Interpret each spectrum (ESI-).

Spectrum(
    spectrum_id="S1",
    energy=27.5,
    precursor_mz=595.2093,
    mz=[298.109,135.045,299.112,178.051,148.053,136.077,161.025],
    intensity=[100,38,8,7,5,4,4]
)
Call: C34H31N2O8-; most likely C34H32N2O8 as [M-H]-. No structure assigned. Confidence 0.74.
Peak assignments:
135.045 C8H7O2-
178.051 C9H8NO3-
298.109 C17H16NO4-

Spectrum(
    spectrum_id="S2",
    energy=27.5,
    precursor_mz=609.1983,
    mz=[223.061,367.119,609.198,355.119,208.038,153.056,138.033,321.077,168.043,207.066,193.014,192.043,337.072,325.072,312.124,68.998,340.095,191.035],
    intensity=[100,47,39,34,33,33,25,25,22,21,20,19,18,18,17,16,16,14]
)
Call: Candidate ion formulas, none certain: C32H33O12- (score 0.90, explains 92%). Top candidate: [M-H]- of C32H34O12. If C32H33O12-: main product ions: 367.119 C21H19O6-, 355.119 C20H19O6-, 337.072 C19H13O6-, 325.072 C18H13O6-, 321.077 C19H13O5-, 223.061 C11H11O5-, 207.066 C11H11O4-, 193.014 C9H5O5-, 191.035 C10H7O4-, 153.056 C8H9O3-, 68.998 C3HO2-. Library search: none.

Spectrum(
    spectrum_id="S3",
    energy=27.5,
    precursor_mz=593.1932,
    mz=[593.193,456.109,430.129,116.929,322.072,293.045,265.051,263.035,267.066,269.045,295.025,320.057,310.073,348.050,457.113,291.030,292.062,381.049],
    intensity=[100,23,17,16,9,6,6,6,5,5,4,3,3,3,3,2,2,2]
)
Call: Likely Cannabisin A, O=C(NCCc1ccc(O)cc1)c1cc2cc(O)c(O)cc2c(-c2ccc(O)c(O)c2)c1C(=O)NCCc1ccc(O)cc1 (C34H30N2O8, [M-H]-). Class: Arylnaphthalene lignans. Confidence 0.72.
Possible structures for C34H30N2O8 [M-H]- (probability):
Cannabisin A, O=C(NCCc1ccc(O)cc1)c1cc2cc(O)c(O)cc2c(-c2ccc(O)c(O)c2)c1C(=O)NCCc1ccc(O)cc1 0.72
none of these 0.28
Peak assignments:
265.051 C16H9O4-
267.066 C16H11O4-
269.045 C15H9O5-
292.062 C17H10NO4-
293.045 C17H9O5-
310.073 C17H12NO5-
320.057 C18H10NO5-
322.072 C18H12NO5-
381.049 C19H11NO8-•
430.129 C25H20NO6-
456.109 C26H18NO7-
593.193 C34H29N2O8- (precursor)

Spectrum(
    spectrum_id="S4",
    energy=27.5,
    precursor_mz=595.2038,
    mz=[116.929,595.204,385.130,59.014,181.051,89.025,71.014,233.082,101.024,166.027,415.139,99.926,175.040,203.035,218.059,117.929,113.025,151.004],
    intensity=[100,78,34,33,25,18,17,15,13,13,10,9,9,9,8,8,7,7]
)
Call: C28H35O14-; most likely C28H36O14 as [M-H]-. No structure assigned. Confidence 0.95.
Peak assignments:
59.014 C2H3O2-
71.014 C3H3O2-
89.025 C3H5O3-
101.024 C4H5O3-
113.025 C5H5O3-
166.027 C8H6O4-•
175.040 C10H7O3-
181.051 C9H9O4-
203.035 C11H7O4-
233.082 C13H13O4-
385.130 C21H21O7-
415.139 C22H23O8-
595.204 C28H35O14- (precursor)

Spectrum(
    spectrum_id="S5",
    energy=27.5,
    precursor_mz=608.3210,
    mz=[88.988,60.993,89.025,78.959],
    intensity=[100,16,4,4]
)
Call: Candidate ion formulas, none certain: C28H51NO11P- (score 0.81, explains 95%). Top candidate: [M-H]- of C28H52NO11P. If C28H51NO11P-: fragments: 88.988 C2HO4-, 60.993 CHO3-. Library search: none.

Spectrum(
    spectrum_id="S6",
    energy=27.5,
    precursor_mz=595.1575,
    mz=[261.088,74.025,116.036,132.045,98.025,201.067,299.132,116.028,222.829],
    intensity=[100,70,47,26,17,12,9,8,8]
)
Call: By mass alone: 116.036 C4H6NO3-, 98.025 C4H4NO2-, 74.025 C2H4NO2-. Candidate ion formulas, none certain: C29H27N2O12- (score 0.50, explains 88%). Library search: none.

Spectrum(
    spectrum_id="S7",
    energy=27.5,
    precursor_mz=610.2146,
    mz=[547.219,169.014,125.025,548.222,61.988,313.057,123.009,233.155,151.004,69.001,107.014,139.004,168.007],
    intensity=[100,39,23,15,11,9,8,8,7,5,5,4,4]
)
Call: Tentative composition C28H36NO14-.

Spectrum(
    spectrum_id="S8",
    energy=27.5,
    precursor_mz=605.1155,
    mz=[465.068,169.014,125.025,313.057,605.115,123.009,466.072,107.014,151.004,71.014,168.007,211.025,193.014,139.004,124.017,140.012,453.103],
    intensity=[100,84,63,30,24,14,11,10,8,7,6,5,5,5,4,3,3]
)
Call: [M-H]- of C27H26O16; a weak lead is COc1cc(OC2OC(COC(=O)c3cc(O)c(O)c(O)c3)C(O)C(O)C2OC(=O)c2cc(O)c(O)c(O)c2)ccc1O or something close to it. Confidence 0.52.
Possible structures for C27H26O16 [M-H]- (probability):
COc1cc(OC2OC(COC(=O)c3cc(O)c(O)c(O)c3)C(O)C(O)C2OC(=O)c2cc(O)c(O)c(O)c2)ccc1O 0.10
none of these 0.90
Peak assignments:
71.014 C3H3O2-
125.025 C6H5O3-
169.014 C7H5O5-
193.014 C9H5O5-
211.025 C9H7O6-
313.057 C13H13O9-
465.068 C20H17O13-
605.115 C27H25O16- (precursor)

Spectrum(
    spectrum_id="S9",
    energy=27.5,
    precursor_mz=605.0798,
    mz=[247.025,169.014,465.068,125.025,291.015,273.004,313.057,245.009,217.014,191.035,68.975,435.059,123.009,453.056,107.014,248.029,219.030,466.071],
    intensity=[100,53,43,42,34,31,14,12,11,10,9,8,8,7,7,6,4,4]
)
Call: Tentative composition C26H21O17-. Confidence 0.83.
Peak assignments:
125.025 C6H5O3-
169.014 C7H5O5-
191.035 C10H7O4-
219.030 C11H7O5-
247.025 C12H7O6-
291.015 C13H7O8-
313.057 C13H13O9-
465.068 C20H17O13-

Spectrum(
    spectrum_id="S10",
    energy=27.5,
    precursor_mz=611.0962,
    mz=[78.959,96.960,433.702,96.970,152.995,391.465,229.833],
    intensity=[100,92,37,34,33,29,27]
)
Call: Reads as inorganic or metal-containing ion. Confidence 0.80.

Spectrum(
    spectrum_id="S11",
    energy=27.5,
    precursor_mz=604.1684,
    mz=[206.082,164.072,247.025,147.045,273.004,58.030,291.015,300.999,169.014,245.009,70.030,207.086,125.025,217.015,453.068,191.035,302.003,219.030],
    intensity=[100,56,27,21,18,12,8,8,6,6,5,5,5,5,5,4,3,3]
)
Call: Tentative composition C28H30NO14-. Confidence 0.67.
Peak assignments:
58.030 C2H4NO-
70.030 C3H4NO-
125.025 C6H5O3-
147.045 C9H7O2-
164.072 C9H10NO2-
169.014 C7H5O5-
206.082 C11H12NO3-
247.025 C12H7O6-
291.015 C13H7O8-
453.068 C19H17O13-

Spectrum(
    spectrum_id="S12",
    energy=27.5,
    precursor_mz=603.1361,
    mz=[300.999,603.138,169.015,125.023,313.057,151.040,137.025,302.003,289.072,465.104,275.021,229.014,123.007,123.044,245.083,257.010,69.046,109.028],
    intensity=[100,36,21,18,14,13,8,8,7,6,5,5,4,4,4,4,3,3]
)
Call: Tentative composition C28H27O15-. Confidence 0.86.
Peak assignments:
137.025 C7H5O3-
151.040 C8H7O3-
169.015 C7H5O5-
245.083 C14H13O4-
275.021 C13H7O7-
289.072 C15H13O6-
313.057 C13H13O9-
465.104 C21H21O12-
603.138 C28H27O15- (precursor)

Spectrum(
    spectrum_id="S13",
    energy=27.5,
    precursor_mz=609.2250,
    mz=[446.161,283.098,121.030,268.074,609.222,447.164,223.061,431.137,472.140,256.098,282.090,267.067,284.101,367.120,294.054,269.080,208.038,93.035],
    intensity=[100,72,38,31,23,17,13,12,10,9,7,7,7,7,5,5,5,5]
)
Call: [M-H]- of C35H34N2O8; a weak lead is COc1cc(C=CC(=O)NCCc2ccc(O)cc2)cc2c1OC(c1ccc(O)c(O)c1)C2C(=O)NCCc1ccc(O)cc1 or something close to it. Confidence 0.52.
Possible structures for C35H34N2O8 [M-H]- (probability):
COc1cc(C=CC(=O)NCCc2ccc(O)cc2)cc2c1OC(c1ccc(O)c(O)c1)C2C(=O)NCCc1ccc(O)cc1 0.08
COc1cc(C2Oc3c(O)cc(C=CC(=O)NCCc4ccc(O)cc4)cc3C2C(=O)NCCc2ccc(O)cc2)ccc1O (in silico) 0.05
none of these 0.87
Peak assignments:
93.035 C6H5O-
121.030 C7H5O2-
223.061 C11H11O5-
256.098 C15H14NO3-
267.067 C16H11O4-
268.074 C16H12O4-•
283.098 C17H15O4-
367.120 C21H19O6-
431.137 C25H21NO6-•
446.161 C26H24NO6-
472.140 C27H22NO7-
609.222 C35H33N2O8- (precursor)

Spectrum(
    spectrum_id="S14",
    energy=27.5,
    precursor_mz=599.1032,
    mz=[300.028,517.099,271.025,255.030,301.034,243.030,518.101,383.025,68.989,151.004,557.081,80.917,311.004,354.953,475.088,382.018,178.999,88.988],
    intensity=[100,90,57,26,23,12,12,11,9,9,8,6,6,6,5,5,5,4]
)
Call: Tentative composition C28H23O15-. Confidence 0.65.
Peak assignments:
88.988 C2HO4-
243.030 C13H7O5-
300.028 C15H8O7-•
311.004 C12H7O10-
383.025 C15H11O12-
475.088 C22H19O12-
517.099 C24H21O13- loss of C4H2O2

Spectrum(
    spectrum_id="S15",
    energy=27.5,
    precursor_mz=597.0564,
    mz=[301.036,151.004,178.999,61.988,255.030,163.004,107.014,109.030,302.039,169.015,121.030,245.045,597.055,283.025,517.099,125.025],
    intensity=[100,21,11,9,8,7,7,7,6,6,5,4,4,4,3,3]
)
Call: Tentative composition C24H21O16S-. Confidence 0.60.
Peak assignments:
109.030 C6H5O2-
121.030 C7H5O2-
169.015 C7H5O5-
245.045 C13H9O5-
301.036 C15H9O7-
597.055 C24H21O16S- (precursor)

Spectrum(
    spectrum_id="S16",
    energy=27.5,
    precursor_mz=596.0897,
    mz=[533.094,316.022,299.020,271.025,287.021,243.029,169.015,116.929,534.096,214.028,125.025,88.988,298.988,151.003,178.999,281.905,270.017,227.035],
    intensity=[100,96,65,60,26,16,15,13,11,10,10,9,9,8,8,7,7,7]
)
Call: By mass alone: 125.025 C6H5O3-. No formula scored well. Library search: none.

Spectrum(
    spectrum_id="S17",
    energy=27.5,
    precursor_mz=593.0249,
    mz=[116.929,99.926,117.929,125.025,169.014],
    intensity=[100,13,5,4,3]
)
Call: Reads as inorganic or metal-containing ion. Confidence 0.80.

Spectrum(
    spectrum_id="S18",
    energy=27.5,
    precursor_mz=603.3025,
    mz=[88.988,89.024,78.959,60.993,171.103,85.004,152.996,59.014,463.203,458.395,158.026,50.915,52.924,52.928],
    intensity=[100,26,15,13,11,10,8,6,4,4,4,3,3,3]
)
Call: By mass alone: 171.103 C9H15O3-, 89.024 C3H5O3-, 59.014 C2H3O2-. No formula scored well. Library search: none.

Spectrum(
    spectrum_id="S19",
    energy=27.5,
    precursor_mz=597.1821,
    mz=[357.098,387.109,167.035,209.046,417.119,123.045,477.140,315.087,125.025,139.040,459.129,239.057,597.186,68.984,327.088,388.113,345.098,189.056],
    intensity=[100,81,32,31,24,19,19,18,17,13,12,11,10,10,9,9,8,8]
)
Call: Tentatively Phloretin + C-Hex, C-Hex, O=C(CCc1ccc(O)cc1)c1c(O)c(C2OC(CO)C(O)C(O)C2O)c(O)c(C2OC(CO)C(O)C(O)C2O)c1O (C27H34O15, [M-H]-). Confidence 0.53.
Possible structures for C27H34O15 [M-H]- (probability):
Phloretin + C-Hex, C-Hex, O=C(CCc1ccc(O)cc1)c1c(O)c(C2OC(CO)C(O)C(O)C2O)c(O)c(C2OC(CO)C(O)C(O)C2O)c1O 0.53
none of these 0.47
Peak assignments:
123.045 C7H7O2-
125.025 C6H5O3-
139.040 C7H7O3-
167.035 C8H7O4-
189.056 C11H9O3-
209.046 C10H9O5-
239.057 C11H11O6-
315.087 C17H15O6-
327.088 C18H15O6-
345.098 C18H17O7-
357.098 C19H17O7-
387.109 C20H19O8-
417.119 C21H21O9-
459.129 C23H23O10-
477.140 C23H25O11-
597.186 C27H33O15- (precursor)

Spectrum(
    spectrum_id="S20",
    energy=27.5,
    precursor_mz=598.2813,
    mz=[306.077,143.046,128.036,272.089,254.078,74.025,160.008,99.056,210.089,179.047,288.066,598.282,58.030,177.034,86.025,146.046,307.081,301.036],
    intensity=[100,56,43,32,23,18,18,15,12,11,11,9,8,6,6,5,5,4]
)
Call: C28H44N3O9S-; most likely C28H45N3O9S as [M-H]-. No structure assigned. Confidence 0.71.
Peak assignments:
58.030 C2H4NO-
74.025 C2H4NO2-
86.025 C3H4NO2-
99.056 C4H7N2O-
128.036 C5H6NO3-
143.046 C5H7N2O3-
146.046 C5H8NO4-
160.008 C5H6NO3S-
179.047 C8H7N2O3-
210.089 C9H12N3O3-
254.078 C10H12N3O5-
272.089 C10H14N3O6-
598.282 C28H44N3O9S- (precursor)

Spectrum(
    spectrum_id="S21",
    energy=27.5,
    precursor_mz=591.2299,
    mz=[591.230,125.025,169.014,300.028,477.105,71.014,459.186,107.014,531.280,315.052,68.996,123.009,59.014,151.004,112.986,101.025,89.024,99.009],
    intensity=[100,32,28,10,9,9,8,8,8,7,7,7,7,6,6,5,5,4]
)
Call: Tentative composition C26H39O15-. Confidence 0.61.
Peak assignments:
59.014 C2H3O2-
71.014 C3H3O2-
89.024 C3H5O3-
99.009 C4H3O3-
101.025 C4H5O3-
125.025 C6H5O3-
169.014 C7H5O5-
300.028 C15H8O7-•
315.052 C16H11O7-
591.230 C26H39O15- (precursor)

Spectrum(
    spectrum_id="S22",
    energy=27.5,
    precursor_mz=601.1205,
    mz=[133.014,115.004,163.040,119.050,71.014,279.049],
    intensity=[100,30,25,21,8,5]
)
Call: Tentative composition C28H25O15-. Confidence 0.61.
Peak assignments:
71.014 C3H3O2-
115.004 C4H3O4-
119.050 C8H7O-
133.014 C4H5O5-
163.040 C9H7O3-

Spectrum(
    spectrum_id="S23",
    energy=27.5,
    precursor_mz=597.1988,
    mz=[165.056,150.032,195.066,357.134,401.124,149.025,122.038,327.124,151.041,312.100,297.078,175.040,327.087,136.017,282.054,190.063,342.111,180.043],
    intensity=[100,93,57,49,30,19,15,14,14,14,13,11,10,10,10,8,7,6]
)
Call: Candidate ion formulas, none certain: C31H33O12- (score 0.78, explains 94%). Top candidate: [M-H]- of C31H34O12. If C31H33O12-: assigned ions: 401.124 C21H21O8-, 357.134 C20H21O6-, 327.124 C19H19O5-, 327.087 C18H15O6-, 297.078 C17H13O5-, 195.066 C10H11O4-, 175.040 C10H7O3-, 165.056 C9H9O3-, 151.041 C8H7O3-, 149.025 C8H5O3-. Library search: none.

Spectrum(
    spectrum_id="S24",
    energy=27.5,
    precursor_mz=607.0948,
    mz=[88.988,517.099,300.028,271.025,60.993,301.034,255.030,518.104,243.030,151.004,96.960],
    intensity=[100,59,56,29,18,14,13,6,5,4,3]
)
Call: Tentative composition C26H23O17-. Class: Flavonoids. Confidence 0.81.
Peak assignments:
60.993 CHO3-
88.988 C2HO4-
243.030 C13H7O5-
300.028 C15H8O7-•
517.099 C24H21O13- loss of C2H2O4

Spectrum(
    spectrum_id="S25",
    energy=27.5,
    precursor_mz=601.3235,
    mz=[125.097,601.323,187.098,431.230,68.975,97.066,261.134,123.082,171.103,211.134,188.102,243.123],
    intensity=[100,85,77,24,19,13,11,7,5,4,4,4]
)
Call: Tentative composition C30H49O12-.
Peak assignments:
97.066 C6H9O-
123.082 C8H11O-
125.097 C8H13O-
171.103 C9H15O3-
187.098 C9H15O4-
211.134 C12H19O3-
261.134 C12H21O6-
431.230 C21H35O9-
601.323 C30H49O12- (precursor)

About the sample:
Study organism: Persicaria chinensis
MS platform: Q Exactive
Project: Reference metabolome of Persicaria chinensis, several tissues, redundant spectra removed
